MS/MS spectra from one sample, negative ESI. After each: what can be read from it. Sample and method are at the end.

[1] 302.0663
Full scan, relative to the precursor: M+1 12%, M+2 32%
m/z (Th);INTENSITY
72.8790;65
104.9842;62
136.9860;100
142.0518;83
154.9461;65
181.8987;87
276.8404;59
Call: Tentatively Adenosine, Nc1ncnc2c1ncn2C1OC(CO)C(O)C1O (C10H13N5O4, [M+Cl]-). It comes off at 2.7 min. Collision energy 40.

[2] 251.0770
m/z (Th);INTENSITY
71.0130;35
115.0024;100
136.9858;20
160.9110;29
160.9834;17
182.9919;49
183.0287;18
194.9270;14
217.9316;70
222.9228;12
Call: Losses from the precursor: C6H12O6 to 71.0130. The spectrum may be mixed. It comes off at 2.7 min. Collision energy 40.

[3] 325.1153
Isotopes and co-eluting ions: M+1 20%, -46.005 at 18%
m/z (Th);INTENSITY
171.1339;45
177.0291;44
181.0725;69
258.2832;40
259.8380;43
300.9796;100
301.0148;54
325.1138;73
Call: Ion formula probably C12H21O10-. A better scan would help confirm this. Much of the strong signal is not assigned to this ion. It comes off at 2.7 min. Collision energy 40.

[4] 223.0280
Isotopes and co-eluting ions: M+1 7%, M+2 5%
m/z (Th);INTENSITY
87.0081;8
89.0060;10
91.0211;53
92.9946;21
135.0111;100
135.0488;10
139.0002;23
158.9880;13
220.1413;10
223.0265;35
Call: C7H11O6S-; most likely C7H12O6S as [M-H]-. No structure assigned. (p = 0.80). It comes off at 2.7 min. Collision energy 40.
Possible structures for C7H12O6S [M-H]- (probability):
  O=C(O)C(O)CCSCC(O)C(=O)O (in silico): 0.17
  none of these: 0.83
Peak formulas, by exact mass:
  87.0081 = C3H3O3-
  89.0060 = C3H5OS-
  91.0211 = C3H7OS-
  135.0111 = C4H7O3S- (loss of C3H4O3)
  223.0265 = precursor

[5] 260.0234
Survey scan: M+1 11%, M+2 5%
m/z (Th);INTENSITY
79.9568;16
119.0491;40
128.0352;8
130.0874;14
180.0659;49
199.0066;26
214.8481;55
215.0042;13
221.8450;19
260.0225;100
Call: Ion formula C9H10NO6S-; adduct and structure open. Class: Carboxylic acids and derivatives. (p = 1.00). It comes off at 2.7 min. Collision energy 40.
Peak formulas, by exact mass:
  119.0491 = C8H7O-
  128.0352 = C5H6NO3-
  180.0659 = C9H10NO3- (loss of SO3)
  199.0066 = C8H7O4S- (loss of CH3NO2)
  260.0225 = precursor

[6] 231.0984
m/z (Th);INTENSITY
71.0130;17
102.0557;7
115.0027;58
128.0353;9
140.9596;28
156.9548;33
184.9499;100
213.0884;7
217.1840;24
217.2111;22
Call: Not annotated. The spectrum may be mixed. It comes off at 2.7 min. Collision energy 40.

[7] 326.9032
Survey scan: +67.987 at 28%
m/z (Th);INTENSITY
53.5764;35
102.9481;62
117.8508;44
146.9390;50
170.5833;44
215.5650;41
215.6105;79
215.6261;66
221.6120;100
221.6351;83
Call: Likely inorganic or metal-containing ion. A better scan would help confirm this. (p = 0.78). It comes off at 2.7 min. Collision energy 40.

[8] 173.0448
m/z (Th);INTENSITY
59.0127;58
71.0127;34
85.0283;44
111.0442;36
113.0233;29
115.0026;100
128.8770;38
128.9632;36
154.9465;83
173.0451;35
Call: Ion formula probably C7H9O5-. (p = 0.85) The spectrum may be mixed. It comes off at 2.7 min. Collision energy 40.
Peak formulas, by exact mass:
  59.0127 = C2H3O2-
  71.0127 = C3H3O2-
  85.0283 = C4H5O2- (loss of C3H4O3)
  111.0442 = C6H7O2- (loss of CH2O3)
  113.0233 = C5H5O3- (loss of C2H4O2)
  115.0026 = C4H3O4- (loss of C3H6O)
  173.0451 = precursor

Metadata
Species: Triticum aestivum
Instrument: Thermo Q Exactive HF-X Orbitrap
Study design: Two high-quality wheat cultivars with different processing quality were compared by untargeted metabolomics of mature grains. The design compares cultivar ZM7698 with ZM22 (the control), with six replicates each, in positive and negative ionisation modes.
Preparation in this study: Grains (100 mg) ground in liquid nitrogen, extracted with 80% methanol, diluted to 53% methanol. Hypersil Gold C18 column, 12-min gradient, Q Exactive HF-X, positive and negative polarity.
Sample: extract: 80% methanol; method: negative polarity, C18; material: grain; strain: Zhoumai 22
Study: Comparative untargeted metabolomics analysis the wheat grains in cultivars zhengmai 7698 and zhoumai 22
